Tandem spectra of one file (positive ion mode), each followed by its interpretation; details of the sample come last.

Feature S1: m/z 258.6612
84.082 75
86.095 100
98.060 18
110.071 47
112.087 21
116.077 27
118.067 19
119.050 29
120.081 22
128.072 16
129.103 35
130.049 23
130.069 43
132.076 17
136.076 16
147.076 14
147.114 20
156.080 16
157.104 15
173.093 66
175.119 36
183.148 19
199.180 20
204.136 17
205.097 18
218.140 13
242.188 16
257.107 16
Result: Formula: undetermined. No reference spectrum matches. Eluted at 1.2 min.

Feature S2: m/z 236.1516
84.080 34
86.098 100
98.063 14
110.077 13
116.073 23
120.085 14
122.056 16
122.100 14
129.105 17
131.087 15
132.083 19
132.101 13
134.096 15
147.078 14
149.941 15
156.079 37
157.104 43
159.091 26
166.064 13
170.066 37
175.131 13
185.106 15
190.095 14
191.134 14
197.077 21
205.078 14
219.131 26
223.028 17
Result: By mass alone: 159.091 C10H11N2+, 84.080 C5H10N+. Formula: undetermined. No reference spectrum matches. Eluted at 1.7 min.

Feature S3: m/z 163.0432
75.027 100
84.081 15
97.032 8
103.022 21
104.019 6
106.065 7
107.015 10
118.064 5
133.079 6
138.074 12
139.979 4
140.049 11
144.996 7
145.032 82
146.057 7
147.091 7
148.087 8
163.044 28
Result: Precursor loses H2O to 145.032, C2H4O2 to 103.022. Formula: undetermined. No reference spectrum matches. Eluted at 2.3 min.

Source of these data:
Sample origin: Eggerthella lenta
Acquired on: maXis
Study design: Thirty isolates of Eggerthella lenta and a few related species were grown for 72 h in ISP2 medium with 1% arginine under anaerobic conditions. Each isolate was analysed in triplicate by untargeted LC-MS, with blanks included. The design compares metabolite profiles across strains.
Preparation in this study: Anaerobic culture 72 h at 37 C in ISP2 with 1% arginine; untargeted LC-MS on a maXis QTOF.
Time: 72 h
Method: maXis
Setting: anaerobic, 37 C
Medium: ISP2 with 1% arginine
Strain: CC82BHI2
Project: UCSF E lenta cultures of 30 isolates
Keywords: culture
MassIVE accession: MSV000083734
